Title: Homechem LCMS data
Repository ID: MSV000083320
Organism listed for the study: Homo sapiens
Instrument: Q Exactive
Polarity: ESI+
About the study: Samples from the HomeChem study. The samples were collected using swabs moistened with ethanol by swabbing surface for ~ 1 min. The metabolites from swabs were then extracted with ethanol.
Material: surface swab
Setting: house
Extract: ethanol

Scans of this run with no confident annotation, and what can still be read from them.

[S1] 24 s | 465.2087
[98.0600,480] C5H8NO+|[99.0440,102] C5H7O2+|[116.0707,180] C5H10NO2+|[176.0706,85] C10H10NO2+|[188.0916,65] C8H14NO4+|[190.0860,50] C11H12NO2+|[218.0817,127] C12H12NO3+|[235.1073,198] C12H15N2O3+|[238.1083,83] C12H16NO4+|[250.1073,141] C13H16NO4+|[284.8068,42]|[303.1552,999] C13H23N2O6+|[465.2074,459] precursor
-> [M+H]+ of C19H32N2O11; a weak lead is COC1=C(NC(CCC(N)=O)COC2OC(CO)C(O)C(O)C2O)CC(O)(CO)CC1=O or something close to it.
Candidates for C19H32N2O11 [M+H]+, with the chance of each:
  COC1=C(NC(CCC(N)=O)COC2OC(CO)C(O)C(O)C2O)CC(O)(CO)CC1=O (26%)
  COC1=C(NC(CCC(N)=O)COC2C(CO)OC(O)C(O)C2O)CC(O)(CO)CC1=O (13%)
  not listed (61%)

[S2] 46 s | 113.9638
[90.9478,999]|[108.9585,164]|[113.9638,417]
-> Likely inorganic or metal-containing ion.

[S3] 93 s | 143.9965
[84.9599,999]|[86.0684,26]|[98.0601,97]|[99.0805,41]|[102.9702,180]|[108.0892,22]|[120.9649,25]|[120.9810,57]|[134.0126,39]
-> Likely inorganic or metal-containing ion.

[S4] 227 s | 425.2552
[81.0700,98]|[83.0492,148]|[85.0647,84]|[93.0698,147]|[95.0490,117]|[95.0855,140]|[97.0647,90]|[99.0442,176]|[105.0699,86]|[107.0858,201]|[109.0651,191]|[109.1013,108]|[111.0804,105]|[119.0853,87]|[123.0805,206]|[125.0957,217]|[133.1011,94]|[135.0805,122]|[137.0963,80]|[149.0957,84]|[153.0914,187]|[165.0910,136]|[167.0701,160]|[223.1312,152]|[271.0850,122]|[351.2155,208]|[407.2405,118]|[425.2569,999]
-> By mass alone: 153.0914 C9H13O2+, 137.0963 C9H13O+, 133.1011 C10H13+, 119.0853 C9H11+, 111.0804 C7H11O+, 109.1013 C8H13+, 109.0651 C7H9O+, 107.0858 C8H11+, 105.0699 C8H9+, 99.0442 C5H7O2+, 97.0647 C6H9O+, 95.0855 C7H11+, 95.0490 C6H7O+, 93.0698 C7H9+, 85.0647 C5H9O+, 83.0492 C5H7O+, 81.0700 C6H9+. Formula candidates: C23H37O7+ (score 0.09, explains 86%). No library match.

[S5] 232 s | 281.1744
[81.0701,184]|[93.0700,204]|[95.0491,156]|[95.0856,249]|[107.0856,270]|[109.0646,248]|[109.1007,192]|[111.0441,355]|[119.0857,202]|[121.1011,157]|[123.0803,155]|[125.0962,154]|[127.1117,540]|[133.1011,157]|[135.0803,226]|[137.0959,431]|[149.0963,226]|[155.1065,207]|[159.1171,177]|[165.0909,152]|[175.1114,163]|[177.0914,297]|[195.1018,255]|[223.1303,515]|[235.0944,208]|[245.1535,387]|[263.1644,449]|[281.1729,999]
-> Losses from the precursor: H2O to 263.1644, 2 H2O to 245.1535. By mass alone: 159.1171 C12H15+, 155.1065 C9H15O2+, 149.0963 C10H13O+, 137.0959 C9H13O+, 133.1011 C10H13+, 127.1117 C8H15O+, 119.0857 C9H11+, 111.0441 C6H7O2+, 109.1007 C8H13+, 109.0646 C7H9O+, 107.0856 C8H11+, 95.0856 C7H11+, 95.0491 C6H7O+, 93.0700 C7H9+, 81.0701 C6H9+. Formula: undetermined. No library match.

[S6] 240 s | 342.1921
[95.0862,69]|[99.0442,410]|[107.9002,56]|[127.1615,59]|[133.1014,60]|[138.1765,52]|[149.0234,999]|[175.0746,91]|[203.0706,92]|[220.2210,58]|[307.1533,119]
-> By mass alone: 133.1014 C10H13+, 99.0442 C5H7O2+. Formula candidates: C17H28NO6+ (score 0.34, explains 55%). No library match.

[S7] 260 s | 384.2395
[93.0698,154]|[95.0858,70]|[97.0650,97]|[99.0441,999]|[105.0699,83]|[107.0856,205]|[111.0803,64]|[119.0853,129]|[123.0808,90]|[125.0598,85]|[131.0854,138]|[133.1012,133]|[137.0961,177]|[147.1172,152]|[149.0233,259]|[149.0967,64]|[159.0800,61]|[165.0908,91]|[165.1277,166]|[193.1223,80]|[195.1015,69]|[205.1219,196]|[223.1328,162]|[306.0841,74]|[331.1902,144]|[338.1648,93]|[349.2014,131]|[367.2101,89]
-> Losses from the precursor: H2O + NH3 to 349.2014. By mass alone: 165.1277 C11H17O+, 149.0967 C10H13O+, 147.1172 C11H15+, 137.0961 C9H13O+, 133.1012 C10H13+, 131.0854 C10H11+, 125.0598 C7H9O2+, 119.0853 C9H11+, 111.0803 C7H11O+, 107.0856 C8H11+, 105.0699 C8H9+, 99.0441 C5H7O2+, 97.0650 C6H9O+, 95.0858 C7H11+, 93.0698 C7H9+. Formula candidates: C20H34NO6+ (score 0.48, explains 93%). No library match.

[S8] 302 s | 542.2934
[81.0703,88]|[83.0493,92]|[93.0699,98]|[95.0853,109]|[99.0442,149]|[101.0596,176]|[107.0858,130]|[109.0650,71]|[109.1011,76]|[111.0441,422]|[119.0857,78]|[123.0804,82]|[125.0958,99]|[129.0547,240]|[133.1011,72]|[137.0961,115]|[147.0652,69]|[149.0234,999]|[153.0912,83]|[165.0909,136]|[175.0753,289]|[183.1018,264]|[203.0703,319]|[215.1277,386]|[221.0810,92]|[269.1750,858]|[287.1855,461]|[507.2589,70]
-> By mass alone: 153.0912 C9H13O2+, 147.0652 C6H11O4+, 137.0961 C9H13O+, 133.1011 C10H13+, 129.0547 C6H9O3+, 119.0857 C9H11+, 111.0441 C6H7O2+, 109.1011 C8H13+, 109.0650 C7H9O+, 107.0858 C8H11+, 101.0596 C5H9O2+, 99.0442 C5H7O2+, 95.0853 C7H11+, 93.0699 C7H9+, 83.0493 C5H7O+, 81.0703 C6H9+. Formula candidates: C31H44NO5S+ (score 0.29, explains 100%); C25H45NNaO10+ (score 0.10, explains 100%). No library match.

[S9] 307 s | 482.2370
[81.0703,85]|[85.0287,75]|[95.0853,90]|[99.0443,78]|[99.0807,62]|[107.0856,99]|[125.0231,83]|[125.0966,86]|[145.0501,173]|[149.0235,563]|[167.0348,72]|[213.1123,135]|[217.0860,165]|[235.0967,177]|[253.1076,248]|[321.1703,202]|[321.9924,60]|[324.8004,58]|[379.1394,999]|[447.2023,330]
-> By mass alone: 125.0231 C6H5O3+, 107.0856 C8H11+, 99.0807 C6H11O+, 99.0443 C5H7O2+, 95.0853 C7H11+, 85.0287 C4H5O2+, 81.0703 C6H9+. Formula candidates: C24H36NO9+ (score 0.21, explains 90%). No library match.

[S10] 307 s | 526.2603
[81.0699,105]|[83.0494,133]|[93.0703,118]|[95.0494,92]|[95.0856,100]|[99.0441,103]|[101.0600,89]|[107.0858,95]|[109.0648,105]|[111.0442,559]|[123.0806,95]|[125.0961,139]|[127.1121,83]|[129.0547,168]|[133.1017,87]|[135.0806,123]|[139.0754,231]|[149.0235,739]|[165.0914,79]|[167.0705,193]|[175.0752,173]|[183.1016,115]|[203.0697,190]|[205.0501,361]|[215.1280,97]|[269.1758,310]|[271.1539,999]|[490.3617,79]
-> By mass alone: 167.0705 C9H11O3+, 165.0914 C10H13O2+, 133.1017 C10H13+, 129.0547 C6H9O3+, 127.1121 C8H15O+, 111.0442 C6H7O2+, 109.0648 C7H9O+, 107.0858 C8H11+, 101.0600 C5H9O2+, 99.0441 C5H7O2+, 95.0856 C7H11+, 95.0494 C6H7O+, 93.0703 C7H9+, 83.0494 C5H7O+, 81.0699 C6H9+. Formula candidates: C33H36NO5+ (score 0.32, explains 100%). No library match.

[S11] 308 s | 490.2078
[81.0701,68] C6H9+|[107.0857,92] C8H11+|[125.0959,60]|[128.0184,52]|[144.0909,51]|[149.0235,999] C8H5O3+|[149.0954,69] C10H13O+|[165.0182,75] C8H5O4+|[185.0594,155] C12H9O2+|[203.0697,356] C12H11O3+|[217.0853,98] C13H13O3+|[235.0967,284] C13H15O4+|[260.7244,55]|[289.1426,117] C17H21O4+|[383.1124,337]|[401.1235,167] C21H21O8+ (C4H11NO lost)|[452.0605,63]|[455.1697,232] C25H27O8+ (H2O + NH3 lost)
-> Best ion formula, uncertain: C25H32NO9+.

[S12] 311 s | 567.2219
[79.0544,108] C6H7+|[81.0701,83] C6H9+|[83.0857,88] C6H11+|[93.0700,53] C7H9+|[95.0855,29]|[97.1013,328] C7H13+|[107.0854,121] C8H11+|[109.1013,35]|[125.0961,412]|[135.0807,60]|[149.0234,205] C8H5O3+|[153.0910,999] C9H13O2+|[163.0759,71] C10H11O2+|[171.1017,62] C9H15O3+|[189.1121,278] C9H17O4+|[227.1279,230] C12H19O4+|[245.1384,33]|[259.1690,33]|[277.1805,33]|[305.1749,126] C18H25O4+|[307.1547,29]|[323.1840,32]|[347.1462,161] C17H24NaO6+|[379.2113,205] C21H31O6+|[397.2238,57]|[495.1663,60]|[549.3086,61]|[567.2219,991] precursor
-> Likely formula C29H36O10 ([M+Na]+, ion C29H36NaO10+). This ion alone may not settle the call.

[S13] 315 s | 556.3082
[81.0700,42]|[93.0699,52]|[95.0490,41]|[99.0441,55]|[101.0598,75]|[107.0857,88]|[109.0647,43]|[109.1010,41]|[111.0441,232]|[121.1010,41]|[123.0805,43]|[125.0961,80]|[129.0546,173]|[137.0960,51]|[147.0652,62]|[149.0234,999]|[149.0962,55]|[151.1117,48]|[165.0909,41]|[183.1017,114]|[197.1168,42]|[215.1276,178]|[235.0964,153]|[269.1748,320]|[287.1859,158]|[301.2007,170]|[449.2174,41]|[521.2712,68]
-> By mass alone: 149.0962 C10H13O+, 147.0652 C6H11O4+, 137.0960 C9H13O+, 129.0546 C6H9O3+, 111.0441 C6H7O2+, 107.0857 C8H11+, 101.0598 C5H9O2+, 99.0441 C5H7O2+, 93.0699 C7H9+. Formula: undetermined. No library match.

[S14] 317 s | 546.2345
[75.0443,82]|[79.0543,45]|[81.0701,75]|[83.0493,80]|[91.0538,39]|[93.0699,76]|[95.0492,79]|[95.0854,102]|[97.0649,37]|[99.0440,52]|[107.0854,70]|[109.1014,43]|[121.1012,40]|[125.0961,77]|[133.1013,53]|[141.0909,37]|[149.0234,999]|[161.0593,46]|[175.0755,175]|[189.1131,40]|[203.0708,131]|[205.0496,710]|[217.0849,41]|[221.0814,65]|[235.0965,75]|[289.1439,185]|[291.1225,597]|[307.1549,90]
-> Formula candidates: C28H36NO10+ (score 0.72, explains 100%); C29H40NO5S2+ (score 0.18, explains 100%). The first would be C28H32O10 as [M+NH4]+. Assuming C28H36NO10+: main product ions: 307.1549 C17H23O5+, 291.1225 C16H19O5+, 289.1439 C17H21O4+, 235.0965 C13H15O4+, 221.0814 C12H13O4+, 205.0496 C11H9O4+, 203.0708 C12H11O3+, 175.0755 C11H11O2+, 161.0593 C10H9O2+, 149.0234 C8H5O3+, 133.1013 C10H13+, 109.1014 C8H13+, 107.0854 C8H11+, 99.0440 C5H7O2+, 95.0854 C7H11+, 95.0492 C6H7O+, 93.0699 C7H9+, 83.0493 C5H7O+, 81.0701 C6H9+, 79.0543 C6H7+, 75.0443 C3H7O2+. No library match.

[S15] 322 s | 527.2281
[81.0700,41] C6H9+|[91.0541,34]|[93.0698,50] C7H9+|[95.0495,24]|[95.0852,38]|[105.0700,33]|[107.0857,34]|[109.0646,29]|[109.1010,34]|[119.0856,24]|[121.1012,32]|[125.0960,49]|[129.0699,30]|[131.0857,46] C10H11+|[133.1017,29]|[145.1009,22]|[147.1165,36]|[149.0234,999] C8H5O3+|[161.0596,118] C10H9O2+|[175.0754,303] C11H11O2+|[185.0598,24]|[203.0701,539] C12H11O3+|[217.0860,107] C13H13O3+|[221.0809,527] C12H13O4+|[235.0970,122] C13H15O4+|[289.1433,400] C17H21O4+|[307.1536,387] C17H23O5+|[331.8238,22]
-> Best ion formula, uncertain: C29H35O9+.

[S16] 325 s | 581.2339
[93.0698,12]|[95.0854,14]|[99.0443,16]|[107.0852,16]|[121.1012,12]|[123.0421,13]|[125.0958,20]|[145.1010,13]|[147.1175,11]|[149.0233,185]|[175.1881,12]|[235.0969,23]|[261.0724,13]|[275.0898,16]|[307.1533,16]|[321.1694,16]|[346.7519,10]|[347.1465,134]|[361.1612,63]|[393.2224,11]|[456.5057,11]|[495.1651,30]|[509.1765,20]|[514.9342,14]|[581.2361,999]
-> By mass alone: 145.1010 C11H13+, 107.0852 C8H11+, 99.0443 C5H7O2+, 95.0854 C7H11+, 93.0698 C7H9+. Formula: undetermined. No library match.

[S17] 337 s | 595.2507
[91.0536,20] C7H7+|[93.0698,24] C7H9+|[107.0851,31] C8H11+|[109.1012,27] C8H13+|[111.0804,29] C7H11O+|[149.0129,23]|[149.0231,148] C8H5O3+|[159.1164,23] C12H15+|[163.1113,22] C11H15O+|[195.0531,22]|[227.0337,25] C13H7O4+|[283.0181,47]|[313.2733,48]|[321.1692,34] C18H25O5+|[361.1616,187] C18H26NaO6+|[415.2194,33]|[458.7501,23]|[509.1757,37]|[554.2488,24] C29H39NaO9+•|[595.2512,999] precursor
-> Likely formula C31H40O10 ([M+Na]+, ion C31H40NaO10+). This ion alone may not settle the call.

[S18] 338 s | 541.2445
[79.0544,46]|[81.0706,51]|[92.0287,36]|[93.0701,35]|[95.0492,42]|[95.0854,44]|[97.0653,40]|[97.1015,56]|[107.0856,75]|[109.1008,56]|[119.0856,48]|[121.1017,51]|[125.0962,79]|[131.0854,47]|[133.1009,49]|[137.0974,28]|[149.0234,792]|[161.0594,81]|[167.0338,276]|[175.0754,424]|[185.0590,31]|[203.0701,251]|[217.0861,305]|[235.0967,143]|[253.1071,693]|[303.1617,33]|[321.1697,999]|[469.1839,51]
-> Formula candidates: C30H37O9+ (score 0.56, explains 94%). Assuming C30H37O9+: assigned ions: 321.1697 C18H25O5+, 253.1071 C13H17O5+, 235.0967 C13H15O4+, 217.0861 C13H13O3+, 203.0701 C12H11O3+, 175.0754 C11H11O2+, 167.0338 C8H7O4+, 161.0594 C10H9O2+, 149.0234 C8H5O3+, 133.1009 C10H13+, 131.0854 C10H11+, 119.0856 C9H11+, 109.1008 C8H13+, 107.0856 C8H11+, 97.1015 C7H13+, 97.0653 C6H9O+, 95.0854 C7H11+, 95.0492 C6H7O+, 81.0706 C6H9+, 79.0544 C6H7+. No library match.

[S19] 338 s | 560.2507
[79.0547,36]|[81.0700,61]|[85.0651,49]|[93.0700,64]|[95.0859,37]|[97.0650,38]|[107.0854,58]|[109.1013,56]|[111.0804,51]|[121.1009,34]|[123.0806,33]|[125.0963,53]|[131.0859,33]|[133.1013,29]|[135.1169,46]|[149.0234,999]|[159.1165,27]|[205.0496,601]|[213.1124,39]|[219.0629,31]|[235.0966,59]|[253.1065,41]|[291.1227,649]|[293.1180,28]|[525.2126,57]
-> By mass alone: 111.0804 C7H11O+, 109.1013 C8H13+, 107.0854 C8H11+, 93.0700 C7H9+, 81.0700 C6H9+. Formula candidates: C29H38NO10+ (score 0.27, explains 100%). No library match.
